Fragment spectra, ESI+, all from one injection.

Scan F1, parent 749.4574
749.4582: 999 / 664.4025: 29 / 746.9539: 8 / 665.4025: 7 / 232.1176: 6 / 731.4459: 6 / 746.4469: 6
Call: Precursor loses H2O to 731.4459. Candidate ion formulas, none certain: C40H65N2O11+ 0.33. RT 175 s.

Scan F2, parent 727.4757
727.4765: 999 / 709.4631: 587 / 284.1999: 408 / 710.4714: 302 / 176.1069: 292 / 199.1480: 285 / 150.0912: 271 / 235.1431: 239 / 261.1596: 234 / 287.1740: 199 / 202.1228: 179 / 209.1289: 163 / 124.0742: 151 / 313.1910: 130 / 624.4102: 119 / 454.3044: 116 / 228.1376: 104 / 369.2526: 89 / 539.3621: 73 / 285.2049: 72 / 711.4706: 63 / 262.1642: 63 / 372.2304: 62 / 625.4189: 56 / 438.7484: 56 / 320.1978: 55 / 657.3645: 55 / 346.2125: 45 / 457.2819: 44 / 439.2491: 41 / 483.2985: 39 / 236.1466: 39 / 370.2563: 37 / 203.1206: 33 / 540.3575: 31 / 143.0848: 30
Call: Precursor loses H2O to 709.4631. Low-mass fragments fit 150.0912 C9H12NO+, 143.0848 C11H11+. RT 176 s.

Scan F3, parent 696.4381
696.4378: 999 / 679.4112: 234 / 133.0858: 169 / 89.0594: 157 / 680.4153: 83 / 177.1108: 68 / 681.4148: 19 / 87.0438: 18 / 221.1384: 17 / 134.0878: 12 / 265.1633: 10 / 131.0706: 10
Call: Likely HO-PEG15-OH, OCCOCCOCCOCCOCCOCCOCCOCCOCCOCCOCCOCCOCCOCCOCCO (C30H62O16, [M+NH4]+). RT 176 s.
Ranked candidates for C30H62O16 [M+NH4]+: 0.76 HO-PEG15-OH, OCCOCCOCCOCCOCCOCCOCCOCCOCCOCCOCCOCCOCCOCCOCCO | 0.24 something else
Peaks: m/z 87.0438 C4H7O2+ | m/z 89.0594 C4H9O2+ | m/z 131.0706 C6H11O3+ | m/z 133.0858 C6H13O3+ | m/z 177.1108 C8H17O4+ | m/z 221.1384 C10H21O5+ | m/z 265.1633 C12H25O6+ | m/z 679.4112 C30H63O16+ loss of NH3 | m/z 696.4378 precursor

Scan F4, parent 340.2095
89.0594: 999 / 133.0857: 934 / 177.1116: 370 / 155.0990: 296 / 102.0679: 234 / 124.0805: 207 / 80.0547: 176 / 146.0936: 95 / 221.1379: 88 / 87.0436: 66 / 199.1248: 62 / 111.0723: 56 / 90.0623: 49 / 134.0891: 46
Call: Low-mass fragments fit 133.0857 C6H13O3+, 89.0594 C4H9O2+, 87.0436 C4H7O2+. Often a marker: 133.0857 (polyethylene glycol unit), 89.0594 (polyethylene glycol unit); isomers are possible. RT 176 s.

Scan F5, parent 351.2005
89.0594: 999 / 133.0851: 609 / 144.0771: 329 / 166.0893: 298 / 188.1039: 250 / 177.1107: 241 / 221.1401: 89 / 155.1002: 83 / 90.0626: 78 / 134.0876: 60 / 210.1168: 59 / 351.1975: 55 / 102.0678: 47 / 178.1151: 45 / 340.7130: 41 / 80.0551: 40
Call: Candidate ion formulas, none certain: C16H31O8+ 0.58. If right, neutral C16H30O8, [M+H]+. Assuming C16H31O8+: fragments: 177.1107 C8H17O4+, 133.0851 C6H13O3+, 89.0594 C4H9O2+. RT 176 s.

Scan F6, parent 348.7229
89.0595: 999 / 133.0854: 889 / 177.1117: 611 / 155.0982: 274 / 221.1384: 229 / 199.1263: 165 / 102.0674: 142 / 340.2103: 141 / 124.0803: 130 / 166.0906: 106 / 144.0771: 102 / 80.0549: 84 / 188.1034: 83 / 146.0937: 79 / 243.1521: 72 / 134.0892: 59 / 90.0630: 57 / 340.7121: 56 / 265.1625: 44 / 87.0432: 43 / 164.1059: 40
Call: Low-mass fragments fit 133.0854 C6H13O3+, 89.0595 C4H9O2+. Often a marker: 133.0854 (polyethylene glycol unit), 89.0595 (polyethylene glycol unit); isomers are possible. RT 176 s.

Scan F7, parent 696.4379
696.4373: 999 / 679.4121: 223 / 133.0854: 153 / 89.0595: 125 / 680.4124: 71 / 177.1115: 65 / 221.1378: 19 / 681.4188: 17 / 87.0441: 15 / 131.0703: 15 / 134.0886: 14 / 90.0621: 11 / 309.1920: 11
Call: Likely HO-PEG15-OH, OCCOCCOCCOCCOCCOCCOCCOCCOCCOCCOCCOCCOCCOCCOCCO (C30H62O16, [M+NH4]+). Class: Organooxygen compounds. RT 178 s.
Ranked candidates for C30H62O16 [M+NH4]+: 0.76 HO-PEG15-OH, OCCOCCOCCOCCOCCOCCOCCOCCOCCOCCOCCOCCOCCOCCOCCO | 0.24 something else
Peaks: m/z 87.0441 C4H7O2+ | m/z 89.0595 C4H9O2+ | m/z 131.0703 C6H11O3+ | m/z 133.0854 C6H13O3+ | m/z 177.1115 C8H17O4+ | m/z 221.1378 C10H21O5+ | m/z 679.4121 C30H63O16+ loss of NH3 | m/z 696.4373 precursor

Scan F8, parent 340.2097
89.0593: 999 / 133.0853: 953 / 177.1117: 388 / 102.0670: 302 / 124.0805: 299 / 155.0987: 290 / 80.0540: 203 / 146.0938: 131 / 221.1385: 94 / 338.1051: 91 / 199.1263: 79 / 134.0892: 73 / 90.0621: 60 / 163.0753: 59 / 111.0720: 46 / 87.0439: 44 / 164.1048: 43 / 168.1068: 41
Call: Low-mass fragments fit 89.0593 C4H9O2+. Often a marker: 89.0593 (polyethylene glycol unit); isomers are possible. Candidate ion formulas, none certain: C18H30NO5+ 0.17. RT 178 s.

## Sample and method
Sample origin: Homo sapiens
Acquired on: maXis
Material: feces
Study: Danone fermentation study
Tags: fecal, fermentation, fermented foods
